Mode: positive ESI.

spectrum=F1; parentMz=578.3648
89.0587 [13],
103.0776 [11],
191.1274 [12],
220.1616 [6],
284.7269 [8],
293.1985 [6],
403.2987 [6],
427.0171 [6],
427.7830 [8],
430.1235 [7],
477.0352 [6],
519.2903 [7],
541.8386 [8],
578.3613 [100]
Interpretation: Precursor loses C3H9N to 519.2903. Small ions: 89.0587 C4H9O2+. Often a marker: 89.0587 (polyethylene glycol unit); isomers are possible. Observed at 4.1 min.

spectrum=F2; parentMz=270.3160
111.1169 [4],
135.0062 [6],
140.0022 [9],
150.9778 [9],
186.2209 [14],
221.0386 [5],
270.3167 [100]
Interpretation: Ion formula C18H40N+; adduct and structure open. Observed at 4.1 min.

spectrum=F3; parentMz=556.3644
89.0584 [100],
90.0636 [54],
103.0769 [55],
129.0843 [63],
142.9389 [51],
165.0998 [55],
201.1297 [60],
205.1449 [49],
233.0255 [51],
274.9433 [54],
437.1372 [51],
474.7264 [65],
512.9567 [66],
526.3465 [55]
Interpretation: Small ions: 103.0769 C5H11O2+, 89.0584 C4H9O2+. Often a marker: 89.0584 (polyethylene glycol unit); isomers are possible. Observed at 4.1 min.

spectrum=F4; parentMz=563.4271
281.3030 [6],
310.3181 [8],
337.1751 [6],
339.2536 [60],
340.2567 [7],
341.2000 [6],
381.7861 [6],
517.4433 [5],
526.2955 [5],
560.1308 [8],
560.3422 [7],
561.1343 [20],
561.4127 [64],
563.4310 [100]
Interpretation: Tentative composition C32H60NaO6+. A better scan would help confirm this. Observed at 5.5 min.

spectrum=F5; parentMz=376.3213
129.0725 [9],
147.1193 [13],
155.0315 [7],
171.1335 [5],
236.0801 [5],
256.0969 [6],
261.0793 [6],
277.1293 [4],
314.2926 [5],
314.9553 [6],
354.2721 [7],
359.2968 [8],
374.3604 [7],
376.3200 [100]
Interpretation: Tentative composition C24H42NO2+. A better scan would help confirm this. Observed at 5.3 min.

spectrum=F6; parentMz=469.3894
85.0284 [20] (C4H5O2+),
115.0751 [14] (C6H11O2+),
139.1508 [21],
177.1629 [13] (C13H21+),
191.1794 [15] (C14H23+),
249.2285 [12],
291.2325 [36],
309.2410 [21] (C19H33O3+),
349.3507 [25] (C24H45O+),
367.3606 [29] (C24H47O2+),
415.3569 [93] (C28H47O2+ loss of 3 H2O),
416.3652 [28],
433.3680 [100] (C28H49O3+ loss of 2 H2O),
434.3705 [38]
Interpretation: Tentative composition C28H53O5+. Observed at 5.4 min.

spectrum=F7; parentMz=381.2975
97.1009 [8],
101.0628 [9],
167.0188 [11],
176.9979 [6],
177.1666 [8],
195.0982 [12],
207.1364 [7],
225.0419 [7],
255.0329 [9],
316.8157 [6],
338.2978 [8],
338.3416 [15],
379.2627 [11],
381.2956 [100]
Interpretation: Ion formula C21H42NaO4+; adduct and structure open. This ion alone may not settle the call. Observed at 5.5 min.

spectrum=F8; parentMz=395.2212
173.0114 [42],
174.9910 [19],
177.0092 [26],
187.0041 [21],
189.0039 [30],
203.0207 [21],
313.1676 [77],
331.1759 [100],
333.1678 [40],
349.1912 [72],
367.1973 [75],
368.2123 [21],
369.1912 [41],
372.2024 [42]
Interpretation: Precursor loses HCN to 368.2123. Observed at 5.4 min.

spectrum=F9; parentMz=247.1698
109.1000 [4] (C8H13+),
124.0626 [5],
124.0877 [100],
125.0882 [9],
126.0670 [4],
148.0875 [13],
163.1476 [4] (C12H19+ loss of C4H4O2),
166.1204 [5],
175.0961 [6],
186.9993 [5],
190.1193 [9],
206.1424 [12],
222.8631 [4],
247.1676 [17] (C16H23O2+ (precursor))
Interpretation: Tentative composition C16H23O2+. Observed at 5.6 min.

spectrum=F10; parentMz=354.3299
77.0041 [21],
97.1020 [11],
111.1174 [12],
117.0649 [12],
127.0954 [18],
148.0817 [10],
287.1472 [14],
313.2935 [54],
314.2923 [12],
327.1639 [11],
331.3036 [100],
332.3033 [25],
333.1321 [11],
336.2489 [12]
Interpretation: Small ions: 111.1174 C8H15+, 97.1020 C7H13+. Observed at 5.0 min.

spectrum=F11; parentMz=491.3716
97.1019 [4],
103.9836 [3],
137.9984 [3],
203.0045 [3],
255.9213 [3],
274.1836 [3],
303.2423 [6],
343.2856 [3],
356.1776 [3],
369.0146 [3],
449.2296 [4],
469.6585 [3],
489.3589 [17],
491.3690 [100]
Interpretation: Tentative composition C30H51O5+. A better scan would help confirm this. Observed at 5.4 min.

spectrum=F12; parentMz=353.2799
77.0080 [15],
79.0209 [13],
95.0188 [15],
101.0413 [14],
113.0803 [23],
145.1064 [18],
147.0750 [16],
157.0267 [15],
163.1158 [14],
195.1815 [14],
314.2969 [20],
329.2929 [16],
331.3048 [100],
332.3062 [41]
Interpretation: Small ions: 147.0750 C5H11N2O3+. Observed at 4.6 min.

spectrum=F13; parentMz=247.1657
124.0470 [10],
124.0872 [100] (C6H10N3+),
125.0946 [19],
148.0884 [5] (C8H10N3+ loss of C4H9N3),
165.1094 [12],
174.9888 [6],
189.1090 [6],
206.1417 [10] (C10H16N5+ loss of C2H3N),
212.8750 [5],
247.1631 [24]
Interpretation: Tentative composition C12H19N6+. A better scan would help confirm this. Observed at 5.1 min.

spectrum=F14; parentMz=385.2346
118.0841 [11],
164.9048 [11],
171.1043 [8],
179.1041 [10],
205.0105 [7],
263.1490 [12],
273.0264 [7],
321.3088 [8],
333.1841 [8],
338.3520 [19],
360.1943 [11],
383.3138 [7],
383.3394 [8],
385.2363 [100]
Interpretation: Tentative composition C22H34NaO4+. A better scan would help confirm this. Observed at 5.6 min.

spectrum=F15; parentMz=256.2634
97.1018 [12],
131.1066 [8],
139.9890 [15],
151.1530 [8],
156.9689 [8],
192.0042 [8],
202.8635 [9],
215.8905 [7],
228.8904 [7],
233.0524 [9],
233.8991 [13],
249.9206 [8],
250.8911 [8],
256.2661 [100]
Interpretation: Tentative composition C16H34NO+. A better scan would help confirm this. Observed at 5.2 min.

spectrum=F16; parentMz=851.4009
217.0824 [5] (C11H14NaO3+),
273.9176 [7],
290.8092 [5],
437.1911 [100],
438.1587 [5],
438.1938 [17],
439.1953 [6],
542.3126 [5],
718.7169 [5],
755.2111 [6],
792.8293 [5],
806.9446 [6],
807.9880 [6],
839.7394 [10]
Interpretation: Tentative composition C48H60NaO12+. A better scan would help confirm this. Observed at 4.1 min.

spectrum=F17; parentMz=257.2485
83.0845 [10] (C6H11+),
85.0994 [8] (C6H13+),
87.0440 [11] (C4H7O2+),
95.0838 [7] (C7H11+),
97.0668 [9],
98.0541 [7],
100.1204 [8],
117.0915 [6] (C6H13O2+),
121.1012 [14] (C9H13+),
123.1168 [8] (C9H15+),
167.1441 [9],
173.1289 [6],
239.2414 [7],
257.2509 [100]
Interpretation: Ion C16H33O2+, likely [M+H]+ of C16H32O2; structure open. Observed at 5.4 min.
Structure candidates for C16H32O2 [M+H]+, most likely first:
  Methyl pentadecanoate, CCCCCCCCCCCCCCC(=O)OC, p=0.22
  Tetradecyl acetate, CCCCCCCCCCCCCCOC(C)=O, p=0.04
  none of these, p=0.74

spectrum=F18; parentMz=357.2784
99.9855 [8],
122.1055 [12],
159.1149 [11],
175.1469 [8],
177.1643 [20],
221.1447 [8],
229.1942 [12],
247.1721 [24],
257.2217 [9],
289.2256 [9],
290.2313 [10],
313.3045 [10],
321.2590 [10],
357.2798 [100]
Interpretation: Tentative composition C24H37O2+. Observed at 4.2 min.

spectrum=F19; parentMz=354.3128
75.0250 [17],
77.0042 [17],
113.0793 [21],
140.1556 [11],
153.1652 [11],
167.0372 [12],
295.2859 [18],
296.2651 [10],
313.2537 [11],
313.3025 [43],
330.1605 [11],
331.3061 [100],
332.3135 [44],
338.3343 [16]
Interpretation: Small ions: 153.1652 C11H21+. Observed at 5.1 min.

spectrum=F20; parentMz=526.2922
135.1179 [21] (C10H15+),
145.9987 [12] (C4H5NO3P+),
216.0679 [14] (C12H10NO3+),
283.1600 [14],
385.2769 [100] (C25H37O3+),
386.2765 [22],
387.2845 [18],
401.2529 [17],
481.2332 [79] (C25H38O7P+ loss of C2H7N),
482.2397 [25],
508.2794 [19] (C27H43NO6P+ loss of H2O),
509.3060 [27],
524.2783 [18],
526.2986 [45] (C27H45NO7P+ (precursor))
Interpretation: Tentatively the lipid LPE 22:6 (C27H44NO7P, [M+H]+). Observed at 4.2 min.

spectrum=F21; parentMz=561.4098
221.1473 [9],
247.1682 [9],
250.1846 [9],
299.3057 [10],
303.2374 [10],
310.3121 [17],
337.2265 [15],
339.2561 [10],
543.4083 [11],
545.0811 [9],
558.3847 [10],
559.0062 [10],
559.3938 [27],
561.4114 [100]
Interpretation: Tentative composition C32H58NaO6+. A better scan would help confirm this. Observed at 5.3 min.

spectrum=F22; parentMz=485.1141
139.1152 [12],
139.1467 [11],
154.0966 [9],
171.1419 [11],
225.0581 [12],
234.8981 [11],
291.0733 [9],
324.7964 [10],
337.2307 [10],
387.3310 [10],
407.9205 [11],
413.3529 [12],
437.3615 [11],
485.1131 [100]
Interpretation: Tentative composition C23H21F3N2NaO3S+. This ion alone may not settle the call. Observed at 5.1 min.

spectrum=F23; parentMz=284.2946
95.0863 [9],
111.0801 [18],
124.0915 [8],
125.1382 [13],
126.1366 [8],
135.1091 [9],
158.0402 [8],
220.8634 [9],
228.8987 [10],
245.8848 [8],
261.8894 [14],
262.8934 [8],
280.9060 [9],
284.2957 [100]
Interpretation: Tentative composition C18H38NO+. A better scan would help confirm this. Observed at 5.5 min.

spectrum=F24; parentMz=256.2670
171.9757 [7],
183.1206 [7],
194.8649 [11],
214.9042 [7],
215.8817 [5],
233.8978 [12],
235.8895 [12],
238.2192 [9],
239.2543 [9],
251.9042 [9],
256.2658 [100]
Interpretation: Tentative composition C16H34NO+. A better scan would help confirm this. Observed at 5.1 min.

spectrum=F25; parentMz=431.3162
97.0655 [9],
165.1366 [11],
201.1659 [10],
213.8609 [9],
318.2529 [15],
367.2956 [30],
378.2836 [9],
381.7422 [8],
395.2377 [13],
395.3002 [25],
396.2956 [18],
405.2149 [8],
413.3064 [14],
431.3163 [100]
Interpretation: Tentative composition C27H43O4+. Observed at 4.4 min.

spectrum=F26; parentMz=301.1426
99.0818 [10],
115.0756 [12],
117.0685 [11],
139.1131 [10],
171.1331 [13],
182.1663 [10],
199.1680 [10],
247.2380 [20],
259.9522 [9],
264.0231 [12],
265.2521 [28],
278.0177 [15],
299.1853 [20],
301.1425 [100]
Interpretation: Tentative composition C16H22NaO4+. A better scan would help confirm this. Observed at 4.7 min.

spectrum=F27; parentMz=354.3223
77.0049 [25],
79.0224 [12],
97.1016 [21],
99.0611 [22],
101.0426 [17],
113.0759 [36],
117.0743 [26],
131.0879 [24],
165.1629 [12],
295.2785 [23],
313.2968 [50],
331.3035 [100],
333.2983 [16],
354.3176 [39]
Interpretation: Small ions: 97.1016 C7H13+. Observed at 5.2 min.

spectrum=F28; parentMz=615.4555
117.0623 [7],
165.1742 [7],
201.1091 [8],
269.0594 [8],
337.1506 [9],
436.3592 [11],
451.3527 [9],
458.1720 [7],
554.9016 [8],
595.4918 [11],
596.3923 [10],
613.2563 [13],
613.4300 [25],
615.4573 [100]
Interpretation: Tentative composition C36H64NaO6+. A better scan would help confirm this. Observed at 5.6 min.

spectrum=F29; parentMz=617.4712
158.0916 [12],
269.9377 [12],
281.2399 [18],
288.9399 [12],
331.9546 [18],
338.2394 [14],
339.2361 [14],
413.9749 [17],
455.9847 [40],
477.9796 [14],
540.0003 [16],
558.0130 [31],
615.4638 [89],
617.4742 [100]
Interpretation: Tentative composition C36H66NaO6+. A better scan would help confirm this. Observed at 5.7 min.

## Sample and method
Organism or sample type: Homo sapiens
Acquired on: maXis
Preparation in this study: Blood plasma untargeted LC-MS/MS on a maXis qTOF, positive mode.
Time: 360 min after dosing
Clinical group: before antibiotics
Treatment: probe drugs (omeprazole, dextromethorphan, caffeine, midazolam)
Method: LC-MS/MS positive mode maXis
Material: blood plasma
Data set: INN - Drug Metabolism Blood
